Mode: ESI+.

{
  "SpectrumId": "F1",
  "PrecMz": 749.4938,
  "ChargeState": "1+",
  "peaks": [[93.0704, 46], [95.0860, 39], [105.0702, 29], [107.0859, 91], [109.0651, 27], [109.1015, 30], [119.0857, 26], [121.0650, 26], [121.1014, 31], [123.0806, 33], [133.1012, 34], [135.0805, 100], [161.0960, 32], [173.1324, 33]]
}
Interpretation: By mass alone: 173.1324 C13H17+, 135.0805 C9H11O+, 133.1012 C10H13+, 123.0806 C8H11O+, 121.1014 C9H13+, 121.0650 C8H9O+, 119.0857 C9H11+, 109.1015 C8H13+, 109.0651 C7H9O+, 107.0859 C8H11+, 105.0702 C8H9+, 95.0860 C7H11+, 93.0704 C7H9+. Tentative formulas, best first: C41H69N2O10+ (score 0.26, explains 100%). RT = 12.1 min

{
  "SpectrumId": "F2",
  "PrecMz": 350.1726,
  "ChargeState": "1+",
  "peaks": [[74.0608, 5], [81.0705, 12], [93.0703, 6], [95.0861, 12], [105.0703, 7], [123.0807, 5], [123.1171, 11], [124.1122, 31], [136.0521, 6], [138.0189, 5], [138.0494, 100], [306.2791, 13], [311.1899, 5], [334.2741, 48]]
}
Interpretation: By mass alone: 124.1122 C8H14N+, 123.1171 C9H15+, 105.0703 C8H9+, 95.0861 C7H11+, 93.0703 C7H9+, 81.0705 C6H9+. RT = 12.2 min

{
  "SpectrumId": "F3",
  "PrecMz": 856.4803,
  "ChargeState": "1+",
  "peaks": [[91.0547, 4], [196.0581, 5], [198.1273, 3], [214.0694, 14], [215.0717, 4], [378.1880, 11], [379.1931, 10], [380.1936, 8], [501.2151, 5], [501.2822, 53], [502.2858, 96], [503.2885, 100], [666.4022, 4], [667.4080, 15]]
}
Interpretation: Ion formula probably C45H71NNaO13+. Estimated probability 0.64. RT = 12.2 min.
Possible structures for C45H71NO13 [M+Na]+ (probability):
  CC=CC1OC(O)(C(C)C(O)C(C)C2OC(=O)C(OC)=CC(C)=CC(C)C(O)C(CC)C=C(C)CC(C)=CC=CC2O)CC(OC2CC(O)C(OC(N)=O)C(C)O2)C1C (in silico) 0.07
  CC=CC1OC(O)(C(C)C(O)C(C)C2OC(=O)C(OC)=CC(C)=CC(C)C(O)C(C)C=C(C)CC(C)=CC=CC2OC)CC(OC2CC(O)C(OC(N)=O)C(C)O2)C1C (in silico) 0.05
  something else 0.88
Annotated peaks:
  196.0581 C7H11NNaO4+
  214.0694 C7H13NNaO5+
  378.1880 C18H29NNaO6+
  501.2822 C27H42NaO7+
  502.2858 C21H44NO12+
  503.2885 C28H41NO7+•
  667.4080 C36H59O11+

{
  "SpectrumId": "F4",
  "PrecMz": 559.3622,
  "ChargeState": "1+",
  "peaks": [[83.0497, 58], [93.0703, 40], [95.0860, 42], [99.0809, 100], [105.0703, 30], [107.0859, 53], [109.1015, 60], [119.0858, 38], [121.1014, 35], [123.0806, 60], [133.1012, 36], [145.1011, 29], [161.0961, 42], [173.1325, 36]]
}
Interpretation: Ion formula probably C33H51O7+. Estimated probability 0.90. RT = 12.3 min.
Annotated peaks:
  83.0497 C5H7O+
  93.0703 C7H9+
  95.0860 C7H11+
  99.0809 C6H11O+
  105.0703 C8H9+
  107.0859 C8H11+
  109.1015 C8H13+
  119.0858 C9H11+
  121.1014 C9H13+
  123.0806 C8H11O+
  133.1012 C10H13+
  145.1011 C11H13+
  161.0961 C11H13O+
  173.1325 C13H17+

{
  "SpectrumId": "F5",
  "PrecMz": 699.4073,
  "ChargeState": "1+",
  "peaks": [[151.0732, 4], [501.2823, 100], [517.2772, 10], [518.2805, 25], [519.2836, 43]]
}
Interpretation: Likely formula C38H60O10 ([M+Na]+, ion C38H60NaO10+). Estimated probability 0.87. RT = 12.3 min.
Annotated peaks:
  501.2823 C27H42NaO7+
  517.2772 C27H42NaO8+

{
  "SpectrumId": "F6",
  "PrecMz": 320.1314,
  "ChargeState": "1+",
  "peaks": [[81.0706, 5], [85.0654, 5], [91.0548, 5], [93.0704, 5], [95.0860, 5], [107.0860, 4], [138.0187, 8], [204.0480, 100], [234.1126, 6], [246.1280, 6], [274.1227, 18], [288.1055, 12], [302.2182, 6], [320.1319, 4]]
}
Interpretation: Precursor loses CH4O to 288.1055. Tentative formulas, best first: C17H22NO3S+ (score 0.78, explains 77%); C11H23NNaO8+ (score 0.22, explains 74%). Top candidate: [M+H]+ of C17H21NO3S. If C17H22NO3S+: main product ions: 288.1055 C16H18NO2S+, 234.1126 C13H16NO3+, 204.0480 C11H10NOS+, 138.0187 C6H4NO3+, 95.0860 C7H11+, 93.0704 C7H9+, 91.0548 C7H7+, 85.0654 C5H9O+, 81.0706 C6H9+. RT = 12.4 min

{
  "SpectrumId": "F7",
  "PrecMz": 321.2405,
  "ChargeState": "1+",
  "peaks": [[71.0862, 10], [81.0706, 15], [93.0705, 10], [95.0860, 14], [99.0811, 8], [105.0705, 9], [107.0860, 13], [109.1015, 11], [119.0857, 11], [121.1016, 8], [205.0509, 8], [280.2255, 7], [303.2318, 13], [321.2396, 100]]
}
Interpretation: By mass alone: 121.1016 C9H13+, 119.0857 C9H11+, 109.1015 C8H13+, 107.0860 C8H11+, 105.0705 C8H9+, 99.0811 C6H11O+, 95.0860 C7H11+, 93.0705 C7H9+, 81.0706 C6H9+. RT = 12.4 min

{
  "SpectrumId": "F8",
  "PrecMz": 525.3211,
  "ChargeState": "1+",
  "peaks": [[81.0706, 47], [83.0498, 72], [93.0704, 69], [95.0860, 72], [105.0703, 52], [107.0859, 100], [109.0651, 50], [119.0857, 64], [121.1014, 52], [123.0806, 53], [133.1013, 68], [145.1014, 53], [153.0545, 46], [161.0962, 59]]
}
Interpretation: Ion formula probably C32H45O6+. Estimated probability 0.61. RT = 12.4 min.
Annotated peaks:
  81.0706 C6H9+
  83.0498 C5H7O+
  93.0704 C7H9+
  95.0860 C7H11+
  105.0703 C8H9+
  107.0859 C8H11+
  109.0651 C7H9O+
  119.0857 C9H11+
  121.1014 C9H13+
  123.0806 C8H11O+
  133.1013 C10H13+
  145.1014 C11H13+
  153.0545 C8H9O3+
  161.0962 C11H13O+

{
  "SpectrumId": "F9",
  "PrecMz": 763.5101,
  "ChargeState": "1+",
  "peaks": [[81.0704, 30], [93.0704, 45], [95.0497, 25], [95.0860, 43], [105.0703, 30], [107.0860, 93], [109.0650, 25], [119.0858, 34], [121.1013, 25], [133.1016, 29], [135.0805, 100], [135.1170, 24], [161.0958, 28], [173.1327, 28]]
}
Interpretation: By mass alone: 173.1327 C13H17+, 135.1170 C10H15+, 135.0805 C9H11O+, 133.1016 C10H13+, 121.1013 C9H13+, 119.0858 C9H11+, 109.0650 C7H9O+, 107.0860 C8H11+, 105.0703 C8H9+, 95.0860 C7H11+, 95.0497 C6H7O+, 93.0704 C7H9+, 81.0704 C6H9+. RT = 12.4 min

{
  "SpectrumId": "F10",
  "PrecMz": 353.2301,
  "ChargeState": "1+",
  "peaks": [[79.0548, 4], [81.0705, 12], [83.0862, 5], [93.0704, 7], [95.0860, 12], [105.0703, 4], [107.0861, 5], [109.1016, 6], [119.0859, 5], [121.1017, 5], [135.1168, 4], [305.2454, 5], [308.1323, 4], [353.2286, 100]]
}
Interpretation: By mass alone: 135.1168 C10H15+, 121.1017 C9H13+, 119.0859 C9H11+, 109.1016 C8H13+, 107.0861 C8H11+, 105.0703 C8H9+, 95.0860 C7H11+, 93.0704 C7H9+, 83.0862 C6H11+, 81.0705 C6H9+, 79.0548 C6H7+. RT = 12.4 min

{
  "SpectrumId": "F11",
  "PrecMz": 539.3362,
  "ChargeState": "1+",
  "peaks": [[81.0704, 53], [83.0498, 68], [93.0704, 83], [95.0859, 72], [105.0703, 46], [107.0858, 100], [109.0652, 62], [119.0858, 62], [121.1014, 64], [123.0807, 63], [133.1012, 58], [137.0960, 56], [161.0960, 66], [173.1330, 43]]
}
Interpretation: Ion formula probably C33H47O6+. Estimated probability 0.79. RT = 12.6 min.
Annotated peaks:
  81.0704 C6H9+
  83.0498 C5H7O+
  93.0704 C7H9+
  95.0859 C7H11+
  105.0703 C8H9+
  107.0858 C8H11+
  109.0652 C7H9O+
  119.0858 C9H11+
  121.1014 C9H13+
  123.0807 C8H11O+
  133.1012 C10H13+
  137.0960 C9H13O+
  161.0960 C11H13O+
  173.1330 C13H17+

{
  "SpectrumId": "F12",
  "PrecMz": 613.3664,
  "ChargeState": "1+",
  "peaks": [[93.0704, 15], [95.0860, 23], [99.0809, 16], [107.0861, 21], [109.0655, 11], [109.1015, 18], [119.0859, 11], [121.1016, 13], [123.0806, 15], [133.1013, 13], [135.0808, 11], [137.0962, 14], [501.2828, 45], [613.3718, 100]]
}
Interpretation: By mass alone: 137.0962 C9H13O+, 135.0808 C9H11O+, 133.1013 C10H13+, 123.0806 C8H11O+, 121.1016 C9H13+, 119.0859 C9H11+, 109.1015 C8H13+, 109.0655 C7H9O+, 107.0861 C8H11+, 99.0809 C6H11O+, 95.0860 C7H11+, 93.0704 C7H9+. Tentative formulas, best first: C35H53N2O5S+ (score 0.35, explains 96%). RT = 12.6 min

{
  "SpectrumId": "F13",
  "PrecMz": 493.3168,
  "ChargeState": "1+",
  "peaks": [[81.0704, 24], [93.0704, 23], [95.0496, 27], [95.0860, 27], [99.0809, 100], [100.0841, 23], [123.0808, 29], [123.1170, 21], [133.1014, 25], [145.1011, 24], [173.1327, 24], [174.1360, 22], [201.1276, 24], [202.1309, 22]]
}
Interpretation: Ion formula probably C28H45O7+. Estimated probability 0.82. RT = 12.6 min.
Annotated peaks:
  81.0704 C6H9+
  93.0704 C7H9+
  95.0496 C6H7O+
  95.0860 C7H11+
  99.0809 C6H11O+
  123.0808 C8H11O+
  123.1170 C9H15+
  133.1014 C10H13+
  145.1011 C11H13+
  173.1327 C13H17+
  201.1276 C14H17O+

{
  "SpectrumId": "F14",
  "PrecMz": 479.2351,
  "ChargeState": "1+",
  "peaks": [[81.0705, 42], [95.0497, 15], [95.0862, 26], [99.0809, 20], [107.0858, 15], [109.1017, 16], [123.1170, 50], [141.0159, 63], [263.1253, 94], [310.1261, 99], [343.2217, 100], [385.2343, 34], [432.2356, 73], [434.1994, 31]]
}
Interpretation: By mass alone: 123.1170 C9H15+, 109.1017 C8H13+, 107.0858 C8H11+, 99.0809 C6H11O+, 95.0862 C7H11+, 95.0497 C6H7O+, 81.0705 C6H9+. RT = 12.7 min

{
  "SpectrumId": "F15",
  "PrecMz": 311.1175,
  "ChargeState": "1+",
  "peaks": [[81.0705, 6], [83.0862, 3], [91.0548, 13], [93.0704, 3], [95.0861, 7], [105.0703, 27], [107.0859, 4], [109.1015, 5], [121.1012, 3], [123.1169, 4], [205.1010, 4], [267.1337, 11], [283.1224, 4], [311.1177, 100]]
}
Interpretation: Precursor loses CO to 283.1224. By mass alone: 123.1169 C9H15+, 121.1012 C9H13+, 109.1015 C8H13+, 107.0859 C8H11+, 105.0703 C8H9+, 95.0861 C7H11+, 93.0704 C7H9+, 91.0548 C7H7+, 83.0862 C6H11+, 81.0705 C6H9+. Commonly read as 91.0548 (benzyl or tropylium), though other structures fit. RT = 12.7 min

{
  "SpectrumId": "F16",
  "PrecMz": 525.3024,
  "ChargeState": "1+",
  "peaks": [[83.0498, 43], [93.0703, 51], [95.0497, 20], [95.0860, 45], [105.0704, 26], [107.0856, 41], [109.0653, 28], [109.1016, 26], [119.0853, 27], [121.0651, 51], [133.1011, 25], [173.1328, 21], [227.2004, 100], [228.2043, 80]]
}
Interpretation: By mass alone: 173.1328 C13H17+, 133.1011 C10H13+, 121.0651 C8H9O+, 119.0853 C9H11+, 109.1016 C8H13+, 109.0653 C7H9O+, 107.0856 C8H11+, 105.0704 C8H9+, 95.0860 C7H11+, 95.0497 C6H7O+, 93.0703 C7H9+, 83.0498 C5H7O+. RT = 12.7 min

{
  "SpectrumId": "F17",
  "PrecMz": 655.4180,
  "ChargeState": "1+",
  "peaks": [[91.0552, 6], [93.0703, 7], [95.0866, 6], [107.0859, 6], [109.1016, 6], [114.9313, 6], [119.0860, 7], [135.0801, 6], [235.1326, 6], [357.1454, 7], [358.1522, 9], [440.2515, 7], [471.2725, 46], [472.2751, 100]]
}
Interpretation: By mass alone: 119.0860 C9H11+, 109.1016 C8H13+, 107.0859 C8H11+, 93.0703 C7H9+. RT = 12.8 min

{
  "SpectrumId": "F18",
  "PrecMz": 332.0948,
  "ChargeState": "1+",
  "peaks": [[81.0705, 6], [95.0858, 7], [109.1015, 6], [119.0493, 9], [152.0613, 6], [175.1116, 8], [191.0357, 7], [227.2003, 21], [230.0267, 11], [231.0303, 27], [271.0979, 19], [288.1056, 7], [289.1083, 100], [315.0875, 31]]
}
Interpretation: By mass alone: 109.1015 C8H13+, 95.0858 C7H11+, 81.0705 C6H9+. RT = 12.8 min

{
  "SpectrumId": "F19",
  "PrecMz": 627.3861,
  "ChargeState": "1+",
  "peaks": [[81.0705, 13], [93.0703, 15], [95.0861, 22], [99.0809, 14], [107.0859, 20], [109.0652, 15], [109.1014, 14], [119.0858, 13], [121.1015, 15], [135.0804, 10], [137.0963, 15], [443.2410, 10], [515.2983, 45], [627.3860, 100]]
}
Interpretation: By mass alone: 137.0963 C9H13O+, 135.0804 C9H11O+, 121.1015 C9H13+, 119.0858 C9H11+, 109.1014 C8H13+, 109.0652 C7H9O+, 107.0859 C8H11+, 99.0809 C6H11O+, 95.0861 C7H11+, 93.0703 C7H9+, 81.0705 C6H9+. Tentative formulas, best first: C30H60O11P+ (score 0.27, explains 100%); C32H55N2O10+ (score 0.13, explains 100%); C35H56NaO8+ (score 0.12, explains 100%). RT = 12.9 min

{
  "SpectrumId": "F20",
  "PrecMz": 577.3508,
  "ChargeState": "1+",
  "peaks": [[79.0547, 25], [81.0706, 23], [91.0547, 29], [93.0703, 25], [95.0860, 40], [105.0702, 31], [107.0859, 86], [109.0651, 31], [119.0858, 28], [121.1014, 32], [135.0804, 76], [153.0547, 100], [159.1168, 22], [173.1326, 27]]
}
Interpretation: By mass alone: 173.1326 C13H17+, 159.1168 C12H15+, 153.0547 C8H9O3+, 135.0804 C9H11O+, 121.1014 C9H13+, 119.0858 C9H11+, 109.0651 C7H9O+, 107.0859 C8H11+, 105.0702 C8H9+, 95.0860 C7H11+, 93.0703 C7H9+, 91.0547 C7H7+, 81.0706 C6H9+, 79.0547 C6H7+. Commonly read as 91.0547 (benzyl or tropylium), though other structures fit. Tentative formulas, best first: C36H49O6+ (score 0.25, explains 96%). RT = 12.9 min

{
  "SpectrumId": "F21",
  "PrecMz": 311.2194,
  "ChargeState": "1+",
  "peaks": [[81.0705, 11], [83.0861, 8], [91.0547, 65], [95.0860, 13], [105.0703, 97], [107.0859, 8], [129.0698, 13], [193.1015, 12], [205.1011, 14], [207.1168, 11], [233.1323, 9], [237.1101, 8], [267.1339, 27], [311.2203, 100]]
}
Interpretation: Likely formula C16H32O4 ([M+Na]+, ion C16H32NaO4+). Estimated probability 0.79. RT = 12.9 min.
Annotated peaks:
  81.0705 C6H9+
  83.0861 C6H11+
  91.0547 C7H7+
  95.0860 C7H11+
  105.0703 C8H9+
  107.0859 C8H11+
  311.2203 precursor

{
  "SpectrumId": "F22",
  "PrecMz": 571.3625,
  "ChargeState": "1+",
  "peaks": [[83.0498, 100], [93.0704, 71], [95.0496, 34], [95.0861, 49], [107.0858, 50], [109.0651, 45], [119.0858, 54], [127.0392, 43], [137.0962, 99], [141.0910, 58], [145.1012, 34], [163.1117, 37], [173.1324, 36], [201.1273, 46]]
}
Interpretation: Likely formula C34H50O7 ([M+H]+, ion C34H51O7+). Estimated probability 0.74. RT = 13.0 min.
Annotated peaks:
  83.0498 C5H7O+
  93.0704 C7H9+
  95.0496 C6H7O+
  95.0861 C7H11+
  107.0858 C8H11+
  109.0651 C7H9O+
  119.0858 C9H11+
  127.0392 C6H7O3+
  137.0962 C9H13O+
  141.0910 C8H13O2+
  145.1012 C11H13+
  163.1117 C11H15O+
  173.1324 C13H17+
  201.1273 C14H17O+

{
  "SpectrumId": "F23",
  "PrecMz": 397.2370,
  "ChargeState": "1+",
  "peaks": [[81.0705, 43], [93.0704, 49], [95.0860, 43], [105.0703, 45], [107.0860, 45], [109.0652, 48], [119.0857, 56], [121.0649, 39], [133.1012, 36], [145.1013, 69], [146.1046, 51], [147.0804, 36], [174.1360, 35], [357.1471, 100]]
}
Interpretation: Ion formula probably C25H33O4+. Estimated probability 0.80. RT = 13.0 min.
Possible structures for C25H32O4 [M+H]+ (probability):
  CC(C=CC=C(C)CCCc1ccoc1)=CCCC(C)C=C1OC(=O)C(C)=C1O 0.11
  CC(=CC1C=C(C)C2CCC(C)C2C12OC(O)=C(C)C2=O)CCCc1ccoc1 0.09
  CC(=CC=CC1(C)CCCc2ccoc21)CCCC(C)C=C1OC(=O)C(C)=C1O 0.04
  something else 0.76
Annotated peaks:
  81.0705 C6H9+
  93.0704 C7H9+
  95.0860 C7H11+
  105.0703 C8H9+
  107.0860 C8H11+
  109.0652 C7H9O+
  119.0857 C9H11+
  121.0649 C8H9O+
  133.1012 C10H13+
  145.1013 C11H13+
  147.0804 C10H11O+

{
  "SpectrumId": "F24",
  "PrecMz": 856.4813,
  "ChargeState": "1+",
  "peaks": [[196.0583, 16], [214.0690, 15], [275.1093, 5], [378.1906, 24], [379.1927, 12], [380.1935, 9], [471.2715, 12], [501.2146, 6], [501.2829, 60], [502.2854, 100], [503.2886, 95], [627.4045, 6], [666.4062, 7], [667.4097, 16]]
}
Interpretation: Ion formula probably C45H71NNaO13+. Estimated probability 0.64. RT = 13.0 min.
Possible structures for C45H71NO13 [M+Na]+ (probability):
  CC=CC1OC(O)(C(C)C(O)C(C)C2OC(=O)C(OC)=CC(C)=CC(C)C(O)C(CC)C=C(C)CC(C)=CC=CC2O)CC(OC2CC(O)C(OC(N)=O)C(C)O2)C1C (in silico) 0.07
  CC=CC1OC(O)(C(C)C(O)C(C)C2OC(=O)C(OC)=CC(C)=CC(C)C(O)C(C)C=C(C)CC(C)=CC=CC2OC)CC(OC2CC(O)C(OC(N)=O)C(C)O2)C1C (in silico) 0.05
  something else 0.88
Annotated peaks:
  196.0583 C7H11NNaO4+
  214.0690 C7H13NNaO5+
  379.1927 C27H25NO+•
  380.1935 C16H30NO9+
  471.2715 C26H40NaO6+
  501.2146 C27H33O9+
  501.2829 C27H42NaO7+
  502.2854 C21H44NO12+
  503.2886 C28H41NO7+•
  627.4045 C39H56NaO5+
  667.4097 C39H57NO8+•

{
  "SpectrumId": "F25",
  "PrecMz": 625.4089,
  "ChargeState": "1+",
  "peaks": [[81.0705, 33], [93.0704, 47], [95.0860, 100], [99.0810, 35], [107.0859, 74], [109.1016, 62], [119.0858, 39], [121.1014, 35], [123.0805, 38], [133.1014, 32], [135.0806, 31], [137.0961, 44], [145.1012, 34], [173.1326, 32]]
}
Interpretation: Tentative formulas, best first: C38H57O7+ (score 0.66, explains 96%). Top candidate: [M+H]+ of C38H56O7. If C38H57O7+: peaks explained: 173.1326 C13H17+, 145.1012 C11H13+, 137.0961 C9H13O+, 135.0806 C9H11O+, 133.1014 C10H13+, 123.0805 C8H11O+, 121.1014 C9H13+, 119.0858 C9H11+, 109.1016 C8H13+, 107.0859 C8H11+, 99.0810 C6H11O+, 95.0860 C7H11+, 93.0704 C7H9+, 81.0705 C6H9+. RT = 13.0 min

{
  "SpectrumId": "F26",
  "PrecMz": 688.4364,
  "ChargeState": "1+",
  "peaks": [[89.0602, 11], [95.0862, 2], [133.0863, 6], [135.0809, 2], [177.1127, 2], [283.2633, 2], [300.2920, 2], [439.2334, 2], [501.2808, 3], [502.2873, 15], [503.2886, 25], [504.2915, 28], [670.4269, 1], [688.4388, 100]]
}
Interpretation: By mass alone: 135.0809 C9H11O+, 133.0863 C6H13O3+, 95.0862 C7H11+, 89.0602 C4H9O2+. Commonly read as 133.0863 (polyethylene glycol unit), 89.0602 (polyethylene glycol unit), though other structures fit. RT = 13.1 min

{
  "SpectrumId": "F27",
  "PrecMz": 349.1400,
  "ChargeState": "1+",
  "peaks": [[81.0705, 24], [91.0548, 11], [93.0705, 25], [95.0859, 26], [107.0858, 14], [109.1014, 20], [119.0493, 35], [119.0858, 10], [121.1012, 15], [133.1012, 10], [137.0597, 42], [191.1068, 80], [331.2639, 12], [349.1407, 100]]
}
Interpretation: By mass alone: 133.1012 C10H13+, 121.1012 C9H13+, 119.0858 C9H11+, 109.1014 C8H13+, 107.0858 C8H11+, 95.0859 C7H11+, 93.0705 C7H9+, 91.0548 C7H7+, 81.0705 C6H9+. Tentative formulas, best first: C17H21N2O6+ (score 0.23, explains 89%). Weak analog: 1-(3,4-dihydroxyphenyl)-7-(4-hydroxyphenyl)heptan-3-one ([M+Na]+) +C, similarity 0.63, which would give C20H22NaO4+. RT = 13.1 min

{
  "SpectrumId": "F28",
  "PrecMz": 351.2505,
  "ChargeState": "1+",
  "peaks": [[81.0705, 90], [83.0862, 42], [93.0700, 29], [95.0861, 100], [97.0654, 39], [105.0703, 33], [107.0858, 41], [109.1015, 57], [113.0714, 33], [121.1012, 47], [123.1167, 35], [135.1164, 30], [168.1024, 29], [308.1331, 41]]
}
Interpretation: By mass alone: 123.1167 C9H15+, 121.1012 C9H13+, 113.0714 C5H9N2O+, 109.1015 C8H13+, 107.0858 C8H11+, 105.0703 C8H9+, 97.0654 C6H9O+, 95.0861 C7H11+, 93.0700 C7H9+, 83.0862 C6H11+, 81.0705 C6H9+. Tentative formulas, best first: C17H31N6O2+ (score 0.15, explains 82%). RT = 13.2 min

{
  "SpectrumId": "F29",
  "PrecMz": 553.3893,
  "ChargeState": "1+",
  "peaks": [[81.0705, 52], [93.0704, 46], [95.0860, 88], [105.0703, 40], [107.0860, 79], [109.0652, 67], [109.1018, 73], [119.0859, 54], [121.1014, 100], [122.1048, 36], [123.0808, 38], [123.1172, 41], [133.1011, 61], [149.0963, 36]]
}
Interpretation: Ion formula probably C35H53O5+. Estimated probability 0.82. RT = 13.3 min.
Annotated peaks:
  81.0705 C6H9+
  93.0704 C7H9+
  95.0860 C7H11+
  105.0703 C8H9+
  107.0860 C8H11+
  109.0652 C7H9O+
  109.1018 C8H13+
  119.0859 C9H11+
  121.1014 C9H13+
  123.0808 C8H11O+
  123.1172 C9H15+
  133.1011 C10H13+
  149.0963 C10H13O+

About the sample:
MS platform: Q Exactive
Sample metadata: run type: medium control; medium: modified maltose-yeast extract-malt extract agar
Study: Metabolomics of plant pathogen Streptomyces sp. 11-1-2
Keywords: Streptomyces, Phytotoxin, Plant pathogen, metabolomics
Repository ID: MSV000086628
